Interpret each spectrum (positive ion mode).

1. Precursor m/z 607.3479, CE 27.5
strong (>30%): 67.055 [C5H7+] 79.055 [C6H7+] 81.034 [C5H5O+] 81.071 [C6H9+] 91.055 [C7H7+] 93.070 [C7H9+] 95.086 [C7H11+] 107.086 [C8H11+] 607.347 [C33H51O10+ precursor]
medium (5-30%): 55.055 [C4H7+] 69.034 [C4H5O+] 69.071 [C5H9+] 83.050 [C5H7O+] 83.086 [C6H11+] 95.050 [C6H7O+] 97.029 [C5H5O2+] 105.070 [C8H9+] 109.029 [C6H5O2+] 117.070 [C9H9+] 119.086 [C9H11+] 121.101 [C9H13+] 131.086 [C10H11+] 133.101 [C10H13+] 149.133 [C11H17+] 159.117 [C12H15+] 195.138 [C12H19O2+] 339.180 [C18H27O6+] 463.306 [C27H43O6+]
Call: Tentative composition C33H51O10+.

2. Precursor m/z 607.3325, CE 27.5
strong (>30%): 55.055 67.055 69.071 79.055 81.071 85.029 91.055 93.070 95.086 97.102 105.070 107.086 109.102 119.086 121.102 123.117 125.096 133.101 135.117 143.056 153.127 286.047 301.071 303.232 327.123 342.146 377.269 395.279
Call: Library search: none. No formula scored well. By mass alone: 153.127 C10H17O+, 135.117 C10H15+, 133.101 C10H13+, 125.096 C8H13O+, 123.117 C9H15+, 121.102 C9H13+, 119.086 C9H11+, 109.102 C8H13+, 107.086 C8H11+, 105.070 C8H9+, 97.102 C7H13+, 95.086 C7H11+, 93.070 C7H9+, 91.055 C7H7+. Commonly read as 91.055 (benzyl or tropylium), though other structures fit.

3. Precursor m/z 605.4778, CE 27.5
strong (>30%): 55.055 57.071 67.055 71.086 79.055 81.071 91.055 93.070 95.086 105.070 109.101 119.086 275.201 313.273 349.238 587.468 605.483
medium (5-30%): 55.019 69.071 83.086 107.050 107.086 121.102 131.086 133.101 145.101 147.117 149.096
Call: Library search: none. No formula scored well. Mass differences fit H2O to 587.468. By mass alone: 149.096 C10H13O+, 147.117 C11H15+, 145.101 C11H13+, 133.101 C10H13+, 131.086 C10H11+, 121.102 C9H13+, 119.086 C9H11+, 109.101 C8H13+, 107.086 C8H11+, 107.050 C7H7O+, 105.070 C8H9+, 95.086 C7H11+, 93.070 C7H9+, 91.055 C7H7+. Commonly read as 91.055 (benzyl or tropylium), though other structures fit.

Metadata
Source given for the study: Wisteria sinensis
MS platform: Q Exactive
Dataset: Reference metabolome of Wisteria sinensis, several tissues, redundant spectra removed
